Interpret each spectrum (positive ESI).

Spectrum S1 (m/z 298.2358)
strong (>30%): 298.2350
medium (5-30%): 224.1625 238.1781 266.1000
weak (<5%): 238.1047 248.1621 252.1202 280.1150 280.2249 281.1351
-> Best ion formula, uncertain: C17H32NO3+. Observed at 224 s.

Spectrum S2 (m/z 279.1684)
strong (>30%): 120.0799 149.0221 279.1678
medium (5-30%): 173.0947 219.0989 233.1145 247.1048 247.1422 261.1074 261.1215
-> Best ion formula, uncertain: C15H23N2O3+. Estimated probability 0.57. Observed at 209 s.
Assigned peaks: m/z 120.0799 C8H10N+; m/z 149.0221 C8H5O3+; m/z 173.0947 C12H13O+; m/z 219.0989 C13H15O3+ loss of C2H8N2; m/z 233.1145 C14H17O3+ loss of CH6N2; m/z 247.1422 C14H19N2O2+ loss of CH4O; m/z 279.1678 C15H23N2O3+ (precursor)

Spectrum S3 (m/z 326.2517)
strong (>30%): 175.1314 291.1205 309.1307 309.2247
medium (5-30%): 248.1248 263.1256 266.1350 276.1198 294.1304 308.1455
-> Likely formula C15H32O6 ([M+NH4]+, ion C15H36NO6+). Observed at 277 s.

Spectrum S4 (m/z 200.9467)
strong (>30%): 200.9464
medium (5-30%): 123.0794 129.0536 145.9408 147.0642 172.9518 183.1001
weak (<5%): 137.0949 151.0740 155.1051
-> Precursor loses CO to 172.9518. Observed at 228 s.

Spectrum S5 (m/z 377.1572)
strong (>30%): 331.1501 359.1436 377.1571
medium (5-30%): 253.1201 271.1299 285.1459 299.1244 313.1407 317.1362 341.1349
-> Likely formula C20H24O7 ([M+H]+, ion C20H25O7+). Estimated probability 0.72. Observed at 268 s.
Assigned peaks: m/z 253.1201 C17H17O2+; m/z 271.1299 C17H19O3+; m/z 285.1459 C18H21O3+ loss of C2H4O4; m/z 313.1407 C19H21O4+ loss of CH2O2 + H2O; m/z 317.1362 C18H21O5+ loss of C2H4O2; m/z 341.1349 C20H21O5+ loss of 2 H2O; m/z 377.1571 C20H25O7+ (precursor)

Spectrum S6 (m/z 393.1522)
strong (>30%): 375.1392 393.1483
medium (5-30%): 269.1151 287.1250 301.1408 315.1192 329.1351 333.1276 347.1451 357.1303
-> Precursor loses 2 H2O to 357.1303, CH2O2 + H2O to 329.1351. Observed at 265 s.

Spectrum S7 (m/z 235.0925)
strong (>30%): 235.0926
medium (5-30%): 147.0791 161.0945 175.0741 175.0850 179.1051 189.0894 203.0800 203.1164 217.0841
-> The ion is C11H16NaO4+. Another ion of the same compound would help confirm this. Observed at 189 s.

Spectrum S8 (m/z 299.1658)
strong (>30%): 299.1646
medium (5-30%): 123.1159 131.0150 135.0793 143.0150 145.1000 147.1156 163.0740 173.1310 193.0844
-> Small ions: 147.1156 C11H15+, 135.0793 C9H11O+, 123.1159 C9H15+. Ranked ion formulas (unconfirmed): C16H27O3S+ (score 0.41, explains 74%). Observed at 223 s.

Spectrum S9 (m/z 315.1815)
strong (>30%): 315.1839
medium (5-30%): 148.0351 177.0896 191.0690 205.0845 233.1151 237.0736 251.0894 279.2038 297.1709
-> Reads as calcium adduct ion (CaC13H29N3O3+). Estimated probability 0.55. Observed at 205 s.

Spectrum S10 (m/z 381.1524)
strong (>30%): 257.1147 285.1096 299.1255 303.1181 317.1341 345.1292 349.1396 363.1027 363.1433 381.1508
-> Likely formula C19H24O8 ([M+H]+, ion C19H25O8+). This scan alone may not settle the call. Estimated probability 0.78. Observed at 223 s.
Assigned peaks: m/z 257.1147 C16H17O3+; m/z 285.1096 C17H17O4+ loss of C2H8O4; m/z 299.1255 C18H19O4+ loss of CH6O4; m/z 381.1508 C19H25O8+ (precursor)

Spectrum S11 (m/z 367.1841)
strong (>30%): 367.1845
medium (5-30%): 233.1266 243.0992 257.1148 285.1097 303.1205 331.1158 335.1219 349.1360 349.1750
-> Best ion formula, uncertain: C18H27N2O6+. Another ion of the same compound would help confirm this. Observed at 184 s.

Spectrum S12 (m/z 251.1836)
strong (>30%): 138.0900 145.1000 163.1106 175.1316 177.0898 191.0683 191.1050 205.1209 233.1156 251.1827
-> Small ions: 138.0900 C8H12NO+. Observed at 231 s.

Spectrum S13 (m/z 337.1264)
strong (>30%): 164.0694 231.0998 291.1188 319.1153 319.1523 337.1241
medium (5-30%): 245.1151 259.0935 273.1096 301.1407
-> Best ion formula, uncertain: C17H21O7+. Estimated probability 0.81. Observed at 245 s.
Assigned peaks: m/z 231.0998 C14H15O3+; m/z 245.1151 C15H17O3+ loss of C2H4O4; m/z 259.0935 C15H15O4+ loss of C2H6O3; m/z 273.1096 C16H17O4+ loss of CH2O2 + H2O; m/z 319.1153 C17H19O6+ loss of H2O; m/z 337.1241 C17H21O7+ (precursor)

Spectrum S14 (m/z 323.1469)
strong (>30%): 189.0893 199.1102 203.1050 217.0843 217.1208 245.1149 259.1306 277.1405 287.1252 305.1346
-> Precursor loses 2 H2O to 287.1252, CH2O2 to 277.1405, CH2O2 + H2O to 259.1306. Observed at 270 s.

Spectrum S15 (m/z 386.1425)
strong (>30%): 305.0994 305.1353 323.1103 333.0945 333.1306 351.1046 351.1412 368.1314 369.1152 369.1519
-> Precursor loses NH3 to 369.1152, H2O to 368.1314, H2O + NH3 to 351.1046. Observed at 186 s.

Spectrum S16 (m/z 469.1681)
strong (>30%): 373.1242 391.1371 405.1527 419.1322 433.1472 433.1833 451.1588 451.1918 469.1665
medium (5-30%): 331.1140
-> Best ion formula, uncertain: C22H29O11+. Observed at 270 s.

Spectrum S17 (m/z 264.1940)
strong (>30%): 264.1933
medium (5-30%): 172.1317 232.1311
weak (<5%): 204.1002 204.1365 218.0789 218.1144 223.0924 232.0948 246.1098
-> Best ion formula, uncertain: C16H26NO2+. Estimated probability 0.75. Observed at 232 s.
Assigned peaks: m/z 172.1317 C9H18NO2+ loss of C7H8; m/z 204.1365 C13H18NO+ loss of C3H8O; m/z 264.1933 C16H26NO2+ (precursor)

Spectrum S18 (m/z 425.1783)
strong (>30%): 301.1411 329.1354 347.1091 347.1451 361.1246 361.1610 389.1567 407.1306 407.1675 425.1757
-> Likely formula C21H28O9 ([M+H]+, ion C21H29O9+). Estimated probability 0.89. Observed at 280 s.
Assigned peaks: m/z 301.1411 C18H21O4+; m/z 329.1354 C19H21O5+ loss of C2H8O4; m/z 347.1091 C18H19O7+ loss of C3H10O2; m/z 361.1246 C19H21O7+ loss of C2H8O2; m/z 361.1610 C20H25O6+ loss of CH2O2 + H2O; m/z 389.1567 C21H25O7+ loss of 2 H2O; m/z 407.1675 C21H27O8+ loss of H2O; m/z 425.1757 C21H29O9+ (precursor)

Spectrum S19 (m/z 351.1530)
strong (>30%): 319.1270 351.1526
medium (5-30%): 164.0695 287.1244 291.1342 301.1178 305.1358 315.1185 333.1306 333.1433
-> The ion is C17H23N2O6+. This scan alone may not settle the call. Estimated probability 0.98. Observed at 207 s.
Assigned peaks: m/z 164.0695 C9H10NO2+; m/z 319.1270 C16H19N2O5+ loss of CH4O; m/z 351.1526 C17H23N2O6+ (precursor)

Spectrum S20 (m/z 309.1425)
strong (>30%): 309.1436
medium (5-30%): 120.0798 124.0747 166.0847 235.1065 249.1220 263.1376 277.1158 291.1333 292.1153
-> Likely formula C15H20N2O5 ([M+H]+, ion C15H21N2O5+). Estimated probability 0.76. Observed at 184 s.
Assigned peaks: m/z 120.0798 C8H10N+; m/z 124.0747 C7H10NO+; m/z 166.0847 C9H12NO2+; m/z 235.1065 C12H15N2O3+ loss of C3H6O2; m/z 249.1220 C13H17N2O3+ loss of C2H4O2; m/z 263.1376 C14H19N2O3+ loss of CH2O2; m/z 277.1158 C14H17N2O4+ loss of CH4O; m/z 292.1153 C15H18NO5+ loss of NH3; m/z 309.1436 C15H21N2O5+ (precursor)

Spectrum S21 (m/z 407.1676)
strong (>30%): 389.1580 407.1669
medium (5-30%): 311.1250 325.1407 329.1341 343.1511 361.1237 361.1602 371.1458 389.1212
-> Likely formula C21H26O8 ([M+H]+, ion C21H27O8+). Estimated probability 0.85. Observed at 266 s.
Assigned peaks: m/z 311.1250 C19H19O4+ loss of C2H8O4; m/z 325.1407 C20H21O4+ loss of CH6O4; m/z 343.1511 C20H23O5+ loss of CH2O2 + H2O; m/z 371.1458 C21H23O6+ loss of 2 H2O; m/z 407.1669 C21H27O8+ (precursor)

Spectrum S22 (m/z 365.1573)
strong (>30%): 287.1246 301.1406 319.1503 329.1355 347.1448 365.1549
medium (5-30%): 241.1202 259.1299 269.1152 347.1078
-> Likely formula C19H24O7 ([M+H]+, ion C19H25O7+). Estimated probability 0.88. Observed at 265 s.
Assigned peaks: m/z 241.1202 C16H17O2+; m/z 259.1299 C16H19O3+; m/z 269.1152 C17H17O3+ loss of C2H8O4; m/z 287.1246 C17H19O4+ loss of C2H6O3; m/z 301.1406 C18H21O4+ loss of CH2O2 + H2O; m/z 329.1355 C19H21O5+ loss of 2 H2O; m/z 365.1549 C19H25O7+ (precursor)

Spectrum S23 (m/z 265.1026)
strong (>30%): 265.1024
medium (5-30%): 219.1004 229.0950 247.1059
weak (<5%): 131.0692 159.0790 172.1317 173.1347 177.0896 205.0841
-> Best ion formula, uncertain: C12H18NaO5+. The call may need more than this one scan. Observed at 232 s.

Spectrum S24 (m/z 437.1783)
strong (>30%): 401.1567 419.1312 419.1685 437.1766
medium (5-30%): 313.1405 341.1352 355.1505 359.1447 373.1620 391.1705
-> Likely formula C22H28O9 ([M+H]+, ion C22H29O9+). Estimated probability 0.90. Observed at 274 s.
Assigned peaks: m/z 313.1405 C19H21O4+; m/z 341.1352 C20H21O5+ loss of C2H8O4; m/z 355.1505 C21H23O5+ loss of CH6O4; m/z 373.1620 C21H25O6+ loss of CH2O2 + H2O; m/z 401.1567 C22H25O7+ loss of 2 H2O; m/z 437.1766 C22H29O9+ (precursor)

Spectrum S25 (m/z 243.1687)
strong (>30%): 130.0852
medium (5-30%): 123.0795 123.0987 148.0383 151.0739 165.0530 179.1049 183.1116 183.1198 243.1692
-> Best ion formula, uncertain: C12H23N2O3+. Estimated probability 0.52. Observed at 186 s.
Assigned peaks: m/z 123.0795 C8H11O+; m/z 130.0852 C6H12NO2+; m/z 151.0739 C9H11O2+ loss of C3H12N2O; m/z 179.1049 C11H15O2+ loss of CH8N2O; m/z 183.1116 C9H15N2O2+ loss of C3H8O; m/z 243.1692 C12H23N2O3+ (precursor)

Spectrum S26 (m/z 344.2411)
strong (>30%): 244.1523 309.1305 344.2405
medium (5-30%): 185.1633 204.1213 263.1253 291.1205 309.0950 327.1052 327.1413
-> Best ion formula, uncertain: C18H34NO5+. Observed at 225 s.

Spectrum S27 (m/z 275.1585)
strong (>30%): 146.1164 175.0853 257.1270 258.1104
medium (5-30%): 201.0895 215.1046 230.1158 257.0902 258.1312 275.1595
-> Likely formula C12H22N2O5 ([M+H]+, ion C12H23N2O5+). Observed at 195 s.

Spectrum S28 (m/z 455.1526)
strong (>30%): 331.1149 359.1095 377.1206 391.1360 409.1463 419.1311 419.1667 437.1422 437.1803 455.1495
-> Likely formula C21H26O11 ([M+H]+, ion C21H27O11+). Estimated probability 0.83. Observed at 250 s.
Assigned peaks: m/z 331.1149 C18H19O6+; m/z 359.1095 C19H19O7+ loss of C2H8O4; m/z 377.1206 C19H21O8+ loss of C2H6O3; m/z 391.1360 C20H23O8+ loss of CH2O2 + H2O; m/z 409.1463 C20H25O9+ loss of CH2O2; m/z 419.1311 C21H23O9+ loss of 2 H2O; m/z 455.1495 C21H27O11+ (precursor)

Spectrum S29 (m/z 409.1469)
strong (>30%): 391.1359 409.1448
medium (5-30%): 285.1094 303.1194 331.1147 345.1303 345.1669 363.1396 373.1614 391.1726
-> Likely formula C20H24O9 ([M+H]+, ion C20H25O9+). Estimated probability 0.88. Observed at 281 s.
Assigned peaks: m/z 285.1094 C17H17O4+; m/z 303.1194 C17H19O5+; m/z 331.1147 C18H19O6+ loss of C2H6O3; m/z 345.1303 C19H21O6+ loss of CH2O2 + H2O; m/z 391.1359 C20H23O8+ loss of H2O; m/z 409.1448 C20H25O9+ (precursor)

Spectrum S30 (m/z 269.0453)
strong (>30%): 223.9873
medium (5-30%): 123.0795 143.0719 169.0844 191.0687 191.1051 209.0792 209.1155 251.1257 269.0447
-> Precursor loses C2H7N to 223.9873. Small ions: 123.0795 C8H11O+. Observed at 266 s.

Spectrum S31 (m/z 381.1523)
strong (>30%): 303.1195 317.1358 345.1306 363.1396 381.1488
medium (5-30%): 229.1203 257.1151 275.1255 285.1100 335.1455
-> Precursor loses 2 H2O to 345.1306, CH2O2 to 335.1455, CH2O2 + H2O to 317.1358. Observed at 271 s.

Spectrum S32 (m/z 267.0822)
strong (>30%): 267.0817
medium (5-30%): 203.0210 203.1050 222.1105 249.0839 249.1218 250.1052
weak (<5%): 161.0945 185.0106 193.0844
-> Unknown. Observed at 193 s.

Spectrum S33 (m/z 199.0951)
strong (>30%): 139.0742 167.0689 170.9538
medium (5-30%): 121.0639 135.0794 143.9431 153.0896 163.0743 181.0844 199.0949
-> Likely formula C10H14O4 ([M+H]+, ion C10H15O4+). Estimated probability 0.87. Observed at 228 s.
Assigned peaks: m/z 121.0639 C8H9O+ loss of C2H6O3; m/z 135.0794 C9H11O+ loss of CH2O2 + H2O; m/z 139.0742 C8H11O2+ loss of C2H4O2; m/z 153.0896 C9H13O2+ loss of CH2O2; m/z 163.0743 C10H11O2+ loss of 2 H2O; m/z 167.0689 C9H11O3+ loss of CH4O; m/z 181.0844 C10H13O3+ loss of H2O; m/z 199.0949 C10H15O4+ (precursor)

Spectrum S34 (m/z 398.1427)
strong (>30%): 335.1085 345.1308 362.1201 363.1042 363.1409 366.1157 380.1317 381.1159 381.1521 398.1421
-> Best ion formula, uncertain: C18H24NO9+. Estimated probability 0.89. Observed at 186 s.
Assigned peaks: m/z 362.1201 C18H20NO7+ loss of 2 H2O; m/z 363.1042 C18H19O8+ loss of H2O + NH3; m/z 366.1157 C17H20NO8+ loss of CH4O; m/z 380.1317 C18H22NO8+ loss of H2O; m/z 381.1159 C18H21O9+ loss of NH3; m/z 398.1421 C18H24NO9+ (precursor)

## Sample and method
Listed for the study as a whole: Synechococcus, environmental samples
MS platform: Orbitrap Fusion
Preparation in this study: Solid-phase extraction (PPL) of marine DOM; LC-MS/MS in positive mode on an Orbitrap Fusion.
Material: marine DOM (PPL extract)
Method: positive mode MS2, Orbitrap Fusion
Project: DOM Interlab-LCMS 2021 - lab20
